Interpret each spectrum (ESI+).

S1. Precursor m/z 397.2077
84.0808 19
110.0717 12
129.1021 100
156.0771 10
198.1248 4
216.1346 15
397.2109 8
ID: Low-mass fragments fit 156.0771 C6H10N3O2+, 129.1021 C6H13N2O+, 110.0717 C5H8N3+, 84.0808 C5H10N+. Candidate ion formulas, none certain: C18H29N4O6+ (score 0.33, explains 82%). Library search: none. tR 0.4 min.

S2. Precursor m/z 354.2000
70.0652 5 C4H8N+
72.0813 6 C4H10N+
83.0862 5 C6H11+
86.0963 5 C5H12N+
135.8768 5
154.0840 6 C6H13NNaO2+
197.0894 35 C7H14N2NaO3+ (C8H15NO2 lost)
241.1150 29 C9H18N2NaO4+ (C6H11NO lost)
290.7177 6
290.8195 5
310.1712 43
315.6794 6
340.2372 6
354.2001 100 C15H29N3NaO5+ precursor
ID: C15H29N3NaO5+; most likely C15H29N3O5 as [M+Na]+. No structure assigned. tR 2.1 min.

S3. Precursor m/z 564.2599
56.0501 34 C3H6N+
70.0654 41 C4H8N+
84.0448 22 C4H6NO+
104.0528 100 C4H10NS+
112.0867 36 C5H10N3+
115.0870 23 C5H11N2O+
120.0812 19 C8H10N+
209.0929 7 C10H13N2O3+
240.1470 17 C12H20N2O3+•
251.1153 26
268.1398 47 C11H18N5O3+
286.1519 33
417.1935 21
564.2613 50 C25H38N7O6S+ precursor
ID: Tentative composition C25H38N7O6S+. tR 2.3 min.

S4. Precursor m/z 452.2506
74.0604 4 C3H8NO+
84.0808 100 C5H10N+
86.0963 11 C5H12N+
101.1072 6 C5H13N2+
120.0811 11 C8H10N+
129.1022 39 C6H13N2O+
159.0772 3
166.0867 12 C9H12NO2+
186.1240 14 C8H16N3O2+
305.1829 4
452.2505 31 C21H34N5O6+ precursor
ID: Tentative composition C21H34N5O6+. tR 2.4 min.

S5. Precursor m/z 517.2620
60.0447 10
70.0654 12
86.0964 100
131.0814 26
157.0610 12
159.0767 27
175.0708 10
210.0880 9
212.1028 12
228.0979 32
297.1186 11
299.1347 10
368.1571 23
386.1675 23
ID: Low-mass fragments fit 159.0767 C6H11N2O3+, 157.0610 C6H9N2O3+, 131.0814 C5H11N2O2+, 86.0964 C5H12N+, 70.0654 C4H8N+, 60.0447 C2H6NO+. No formula scored well. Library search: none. tR 2.5 min.

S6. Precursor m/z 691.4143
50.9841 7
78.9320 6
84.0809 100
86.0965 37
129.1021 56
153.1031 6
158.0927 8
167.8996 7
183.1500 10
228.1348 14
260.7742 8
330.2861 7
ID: Low-mass fragments fit 158.0927 C6H12N3O2+, 129.1021 C6H13N2O+, 86.0965 C5H12N+, 84.0809 C5H10N+. No formula scored well. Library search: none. tR 2.7 min.

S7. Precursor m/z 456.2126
81.0437 8 C4H5N2+
86.0966 9 C5H12N+
91.9098 11
127.0869 7 C6H11N2O+
136.0756 100 C8H10NO+
162.0909 51 C10H12NO+
174.0916 11 C11H12NO+
176.1071 8 C11H14NO+
219.1130 58 C12H15N2O2+
247.1083 7 C13H15N2O3+
263.1385 98 C14H19N2O3+ (C10H11NO3 lost)
291.1339 13 C15H19N2O4+ (C9H11NO2 lost)
355.1641 7 C20H23N2O4+ (C4H7NO2 lost)
356.8897 7
ID: Tentative composition C24H30N3O6+. tR 3.2 min.

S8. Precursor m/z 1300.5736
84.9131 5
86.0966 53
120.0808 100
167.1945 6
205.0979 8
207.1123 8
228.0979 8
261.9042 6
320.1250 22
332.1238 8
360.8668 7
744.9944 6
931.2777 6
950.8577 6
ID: Low-mass fragments fit 120.0808 C8H10N+, 86.0966 C5H12N+. No formula scored well. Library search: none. tR 3.5 min.

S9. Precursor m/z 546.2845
76.0262 6
86.0967 9 C5H12N+
88.0394 11 C3H6NO2+
100.0508 6
112.0609 6
119.0856 9 C9H11+
151.0948 6
182.9203 6
184.0733 100 C5H15NO4P+
185.0768 27
186.0770 10
281.0627 6
ID: Tentative composition C26H45NO9P+. This scan alone may not settle the call. tR 6.0 min.

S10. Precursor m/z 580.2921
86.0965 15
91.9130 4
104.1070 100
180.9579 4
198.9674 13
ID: Low-mass fragments fit 104.1070 C5H14NO+, 86.0965 C5H12N+. No formula scored well. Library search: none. tR 6.3 min.

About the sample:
Source: Rattus
Mass spectrometer: Q Exactive
Preparation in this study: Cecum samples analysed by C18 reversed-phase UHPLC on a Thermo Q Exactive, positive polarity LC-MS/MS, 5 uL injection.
Material: cecum
Method: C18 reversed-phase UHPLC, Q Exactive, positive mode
Study: SEED - Rat Cecum
